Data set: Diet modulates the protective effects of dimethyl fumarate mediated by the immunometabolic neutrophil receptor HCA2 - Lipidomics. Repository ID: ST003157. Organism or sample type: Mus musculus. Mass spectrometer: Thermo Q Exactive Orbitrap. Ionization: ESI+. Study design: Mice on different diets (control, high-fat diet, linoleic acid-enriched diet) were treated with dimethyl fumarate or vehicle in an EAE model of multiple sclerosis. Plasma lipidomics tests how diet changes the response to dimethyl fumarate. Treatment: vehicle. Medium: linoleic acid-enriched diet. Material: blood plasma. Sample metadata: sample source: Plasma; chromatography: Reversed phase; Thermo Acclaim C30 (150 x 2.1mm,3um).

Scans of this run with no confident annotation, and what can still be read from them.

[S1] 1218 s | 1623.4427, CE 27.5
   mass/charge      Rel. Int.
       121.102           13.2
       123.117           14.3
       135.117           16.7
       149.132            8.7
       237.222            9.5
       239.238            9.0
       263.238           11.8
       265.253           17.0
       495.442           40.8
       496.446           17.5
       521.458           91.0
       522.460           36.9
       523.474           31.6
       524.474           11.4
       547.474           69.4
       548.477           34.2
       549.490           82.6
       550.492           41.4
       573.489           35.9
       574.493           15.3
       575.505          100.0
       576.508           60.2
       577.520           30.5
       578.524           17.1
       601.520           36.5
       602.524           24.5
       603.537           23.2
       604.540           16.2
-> The ion is C102H192NO12+. Another ion of the same compound would help confirm this. Much of the strong signal is not assigned to this ion.

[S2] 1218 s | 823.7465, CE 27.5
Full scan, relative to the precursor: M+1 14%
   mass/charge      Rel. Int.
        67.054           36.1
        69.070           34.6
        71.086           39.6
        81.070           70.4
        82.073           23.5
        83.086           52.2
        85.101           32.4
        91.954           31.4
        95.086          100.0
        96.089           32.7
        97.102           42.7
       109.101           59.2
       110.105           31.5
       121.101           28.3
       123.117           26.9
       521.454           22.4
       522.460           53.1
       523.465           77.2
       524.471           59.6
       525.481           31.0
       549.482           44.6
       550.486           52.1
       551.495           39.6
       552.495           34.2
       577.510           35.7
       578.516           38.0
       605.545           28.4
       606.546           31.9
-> Best ion formula, uncertain: C50H99N2O6+. Another ion of the same compound would help confirm this. (p = 0.81)

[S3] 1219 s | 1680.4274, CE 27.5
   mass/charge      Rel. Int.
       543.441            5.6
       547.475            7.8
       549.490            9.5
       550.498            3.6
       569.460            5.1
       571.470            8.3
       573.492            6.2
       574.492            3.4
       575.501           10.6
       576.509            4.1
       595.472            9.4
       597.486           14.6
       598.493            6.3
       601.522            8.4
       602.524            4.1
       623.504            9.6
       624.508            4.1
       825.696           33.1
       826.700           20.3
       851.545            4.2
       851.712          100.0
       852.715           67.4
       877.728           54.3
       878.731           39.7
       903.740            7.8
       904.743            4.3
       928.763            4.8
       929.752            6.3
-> Best ion formula, uncertain: C106H192NaO12+. Another ion of the same compound would help confirm this. Much of the strong signal is not assigned to this ion.

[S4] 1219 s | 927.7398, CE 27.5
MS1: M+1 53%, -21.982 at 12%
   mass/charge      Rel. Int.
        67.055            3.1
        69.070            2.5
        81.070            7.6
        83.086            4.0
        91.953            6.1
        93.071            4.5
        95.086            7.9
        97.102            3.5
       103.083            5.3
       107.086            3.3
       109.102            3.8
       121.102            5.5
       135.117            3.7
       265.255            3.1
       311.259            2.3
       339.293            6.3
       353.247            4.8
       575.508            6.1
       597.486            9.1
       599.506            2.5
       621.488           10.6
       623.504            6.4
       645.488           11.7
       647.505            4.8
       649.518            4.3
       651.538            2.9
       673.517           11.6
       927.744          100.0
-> Peaks explained: 575.508 C37H67O4+, 339.293 C21H39O3+, 95.086 C7H11+, 81.070 C6H9+. C59H100NaO6+; most likely C59H100O6 as [M+Na]+. No structure assigned. (p = 0.90)

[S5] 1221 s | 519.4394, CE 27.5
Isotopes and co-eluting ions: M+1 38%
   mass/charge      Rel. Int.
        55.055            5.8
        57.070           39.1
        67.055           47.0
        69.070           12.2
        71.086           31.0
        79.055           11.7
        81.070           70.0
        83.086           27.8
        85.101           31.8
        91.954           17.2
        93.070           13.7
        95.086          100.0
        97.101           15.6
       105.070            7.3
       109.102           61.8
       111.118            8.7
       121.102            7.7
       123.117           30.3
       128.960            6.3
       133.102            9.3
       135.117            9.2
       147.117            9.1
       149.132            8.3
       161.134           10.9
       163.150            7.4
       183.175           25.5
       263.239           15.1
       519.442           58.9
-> Assigned ions: 109.102 C8H13+, 95.086 C7H11+, 81.070 C6H9+, 67.055 C5H7+. Best ion formula, uncertain: C33H59O4+.

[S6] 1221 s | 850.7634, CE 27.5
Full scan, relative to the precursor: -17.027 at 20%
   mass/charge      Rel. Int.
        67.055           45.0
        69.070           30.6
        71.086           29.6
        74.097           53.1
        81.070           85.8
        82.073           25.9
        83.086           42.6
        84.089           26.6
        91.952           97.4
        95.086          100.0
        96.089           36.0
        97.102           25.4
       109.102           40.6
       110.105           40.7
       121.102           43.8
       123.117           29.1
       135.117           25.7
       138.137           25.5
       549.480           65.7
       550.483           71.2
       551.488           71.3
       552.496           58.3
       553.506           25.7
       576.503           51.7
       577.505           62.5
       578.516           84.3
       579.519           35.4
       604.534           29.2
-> Small ions: 121.102 C9H13+, 109.102 C8H13+, 95.086 C7H11+, 83.086 C6H11+, 81.070 C6H9+, 74.097 C4H12N+, 69.070 C5H9+, 67.055 C5H7+.

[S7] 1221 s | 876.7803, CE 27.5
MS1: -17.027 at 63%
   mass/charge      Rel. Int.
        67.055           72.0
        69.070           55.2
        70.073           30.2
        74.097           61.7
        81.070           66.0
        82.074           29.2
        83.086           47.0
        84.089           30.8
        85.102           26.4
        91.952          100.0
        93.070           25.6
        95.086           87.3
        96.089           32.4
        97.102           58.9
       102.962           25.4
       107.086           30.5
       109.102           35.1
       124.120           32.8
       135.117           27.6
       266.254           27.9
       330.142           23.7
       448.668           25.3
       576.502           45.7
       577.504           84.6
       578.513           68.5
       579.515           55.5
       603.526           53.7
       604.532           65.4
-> Small ions: 109.102 C8H13+, 97.102 C7H13+, 95.086 C7H11+, 83.086 C6H11+, 81.070 C6H9+, 74.097 C4H12N+, 69.070 C5H9+, 67.055 C5H7+.

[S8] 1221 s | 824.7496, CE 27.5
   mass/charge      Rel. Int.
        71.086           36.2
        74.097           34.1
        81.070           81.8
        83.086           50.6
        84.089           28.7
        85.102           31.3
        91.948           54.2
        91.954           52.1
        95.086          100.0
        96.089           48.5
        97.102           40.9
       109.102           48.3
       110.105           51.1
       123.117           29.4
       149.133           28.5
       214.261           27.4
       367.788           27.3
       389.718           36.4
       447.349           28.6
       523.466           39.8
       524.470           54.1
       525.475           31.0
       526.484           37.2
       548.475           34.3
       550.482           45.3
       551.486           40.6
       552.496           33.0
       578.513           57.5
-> Small ions: 109.102 C8H13+, 97.102 C7H13+, 95.086 C7H11+, 85.102 C6H13+, 83.086 C6H11+, 81.070 C6H9+, 74.097 C4H12N+, 71.086 C5H11+.

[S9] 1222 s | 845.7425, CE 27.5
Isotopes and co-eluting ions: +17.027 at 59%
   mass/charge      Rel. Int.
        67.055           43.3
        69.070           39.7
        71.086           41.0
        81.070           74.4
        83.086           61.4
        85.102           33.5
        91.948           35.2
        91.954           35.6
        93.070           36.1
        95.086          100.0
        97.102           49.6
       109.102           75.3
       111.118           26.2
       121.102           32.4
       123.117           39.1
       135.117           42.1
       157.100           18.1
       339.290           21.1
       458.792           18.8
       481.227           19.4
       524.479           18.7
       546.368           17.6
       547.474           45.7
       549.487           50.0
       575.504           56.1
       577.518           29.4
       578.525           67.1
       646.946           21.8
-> Best ion formula, uncertain: C53H98NO6+.

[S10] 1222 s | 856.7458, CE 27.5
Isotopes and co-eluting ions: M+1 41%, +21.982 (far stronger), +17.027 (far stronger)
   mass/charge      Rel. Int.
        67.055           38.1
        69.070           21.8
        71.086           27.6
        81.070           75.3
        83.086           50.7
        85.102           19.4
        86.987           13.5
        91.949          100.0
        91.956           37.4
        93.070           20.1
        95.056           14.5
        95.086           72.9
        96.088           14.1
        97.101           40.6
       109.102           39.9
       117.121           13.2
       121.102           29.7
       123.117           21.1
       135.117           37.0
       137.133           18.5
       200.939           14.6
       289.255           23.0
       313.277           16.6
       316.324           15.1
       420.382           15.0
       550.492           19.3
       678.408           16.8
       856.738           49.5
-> The ion is C55H99O6+. Likely class: Glycerolipids. The selected precursor is its M+1 isotope peak. (p = 0.91)

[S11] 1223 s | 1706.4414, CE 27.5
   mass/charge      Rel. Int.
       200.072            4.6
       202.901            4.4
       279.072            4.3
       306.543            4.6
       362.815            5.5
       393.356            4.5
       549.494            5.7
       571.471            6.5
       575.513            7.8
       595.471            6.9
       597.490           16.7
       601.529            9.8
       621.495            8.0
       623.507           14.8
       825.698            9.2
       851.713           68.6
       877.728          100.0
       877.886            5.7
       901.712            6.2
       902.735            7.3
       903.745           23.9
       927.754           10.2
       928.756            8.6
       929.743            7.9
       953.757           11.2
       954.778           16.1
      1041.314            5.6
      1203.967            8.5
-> Best ion formula, uncertain: C110H193O12+. Another ion of the same compound would help confirm this. Much of the strong signal is not assigned to this ion.

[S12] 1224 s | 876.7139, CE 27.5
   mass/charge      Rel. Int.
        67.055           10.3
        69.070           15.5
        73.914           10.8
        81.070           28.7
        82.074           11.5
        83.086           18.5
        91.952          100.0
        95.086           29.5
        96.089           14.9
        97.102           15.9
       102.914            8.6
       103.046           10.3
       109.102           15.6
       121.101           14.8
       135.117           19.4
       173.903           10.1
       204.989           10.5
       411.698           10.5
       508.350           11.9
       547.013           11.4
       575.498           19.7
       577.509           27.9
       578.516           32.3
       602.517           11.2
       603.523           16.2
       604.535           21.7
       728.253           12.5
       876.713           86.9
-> Small ions: 135.117 C10H15+, 109.102 C8H13+, 97.102 C7H13+, 95.086 C7H11+, 83.086 C6H11+, 81.070 C6H9+, 69.070 C5H9+, 67.055 C5H7+. The spectrum may be mixed.

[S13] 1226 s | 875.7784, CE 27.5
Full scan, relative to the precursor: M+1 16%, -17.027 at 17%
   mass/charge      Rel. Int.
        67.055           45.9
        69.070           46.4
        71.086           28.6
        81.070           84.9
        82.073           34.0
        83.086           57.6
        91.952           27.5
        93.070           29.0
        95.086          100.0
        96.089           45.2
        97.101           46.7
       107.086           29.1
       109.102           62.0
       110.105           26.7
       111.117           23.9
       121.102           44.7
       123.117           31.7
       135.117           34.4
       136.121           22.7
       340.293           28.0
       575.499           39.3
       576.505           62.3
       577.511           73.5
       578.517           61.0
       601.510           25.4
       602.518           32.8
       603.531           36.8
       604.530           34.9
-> Best ion formula, uncertain: C54H103N2O6+. Another ion of the same compound would help confirm this. (p = 0.86)

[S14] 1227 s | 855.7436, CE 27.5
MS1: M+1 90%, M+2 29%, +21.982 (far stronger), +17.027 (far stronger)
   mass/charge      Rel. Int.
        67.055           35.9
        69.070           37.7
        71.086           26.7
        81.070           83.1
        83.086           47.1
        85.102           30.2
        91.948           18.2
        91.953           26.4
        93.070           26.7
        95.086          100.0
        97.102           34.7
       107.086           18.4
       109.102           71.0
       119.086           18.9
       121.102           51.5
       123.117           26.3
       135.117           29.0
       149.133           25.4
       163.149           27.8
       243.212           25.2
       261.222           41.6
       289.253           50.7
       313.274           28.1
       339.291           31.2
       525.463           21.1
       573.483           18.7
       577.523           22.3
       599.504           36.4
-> C55H99O6+; most likely C55H98O6 as [M+H]+. No structure assigned. Likely class: Glycerolipids. A better scan would help confirm this. (p = 0.87)

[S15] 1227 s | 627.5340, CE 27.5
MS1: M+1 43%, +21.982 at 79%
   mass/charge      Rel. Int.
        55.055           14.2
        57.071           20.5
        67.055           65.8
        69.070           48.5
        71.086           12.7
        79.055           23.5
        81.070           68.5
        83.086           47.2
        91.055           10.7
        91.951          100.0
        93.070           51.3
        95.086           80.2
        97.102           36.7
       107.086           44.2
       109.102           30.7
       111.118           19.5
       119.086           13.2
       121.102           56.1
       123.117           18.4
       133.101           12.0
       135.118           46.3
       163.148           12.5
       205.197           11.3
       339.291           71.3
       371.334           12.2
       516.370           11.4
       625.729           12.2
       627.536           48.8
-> Peaks explained: 339.291 C21H39O3+, 95.086 C7H11+. Best ion formula, uncertain: C41H71O4+. (p = 0.86)

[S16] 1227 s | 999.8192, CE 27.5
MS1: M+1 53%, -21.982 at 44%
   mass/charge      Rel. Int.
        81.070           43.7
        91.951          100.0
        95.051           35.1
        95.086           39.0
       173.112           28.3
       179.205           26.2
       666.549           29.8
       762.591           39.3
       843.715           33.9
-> The ion is C65H108NO6+. The selected precursor is its M+1 isotope peak.

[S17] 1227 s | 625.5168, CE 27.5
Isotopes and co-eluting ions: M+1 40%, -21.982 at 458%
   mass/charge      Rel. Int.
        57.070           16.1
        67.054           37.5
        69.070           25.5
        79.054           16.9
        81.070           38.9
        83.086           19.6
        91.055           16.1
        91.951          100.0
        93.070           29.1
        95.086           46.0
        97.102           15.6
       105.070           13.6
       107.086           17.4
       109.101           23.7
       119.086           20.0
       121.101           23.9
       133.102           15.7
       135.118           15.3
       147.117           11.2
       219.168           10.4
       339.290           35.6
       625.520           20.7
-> Main product ions: 95.086 C7H11+, 81.070 C6H9+. The ion is C41H69O4+. Likely class: Glycerolipids. (p = 0.99)

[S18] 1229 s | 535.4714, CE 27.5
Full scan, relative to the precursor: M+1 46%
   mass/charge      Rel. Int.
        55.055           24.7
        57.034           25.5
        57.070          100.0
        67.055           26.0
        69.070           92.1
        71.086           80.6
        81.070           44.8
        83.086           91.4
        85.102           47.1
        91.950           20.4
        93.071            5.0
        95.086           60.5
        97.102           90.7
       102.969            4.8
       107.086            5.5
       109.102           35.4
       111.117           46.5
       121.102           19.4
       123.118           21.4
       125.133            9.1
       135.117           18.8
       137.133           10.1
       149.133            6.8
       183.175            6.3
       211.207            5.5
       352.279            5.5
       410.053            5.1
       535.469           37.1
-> Fragments: 83.086 C6H11+, 69.070 C5H9+, 57.070 C4H9+. C34H63O4+; most likely C34H64O5 as [M+H-H2O]+. No structure assigned. Likely class: Glycerolipids. (p = 0.79)

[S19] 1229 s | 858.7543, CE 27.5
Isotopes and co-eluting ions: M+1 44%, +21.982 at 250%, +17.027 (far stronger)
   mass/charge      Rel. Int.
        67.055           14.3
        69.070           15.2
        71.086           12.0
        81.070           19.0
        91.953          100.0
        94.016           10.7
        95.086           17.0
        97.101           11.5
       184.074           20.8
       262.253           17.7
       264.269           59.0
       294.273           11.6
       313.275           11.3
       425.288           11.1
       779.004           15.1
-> Best ion formula, uncertain: C54H100NO6+. A better scan would help confirm this. (p = 0.78)
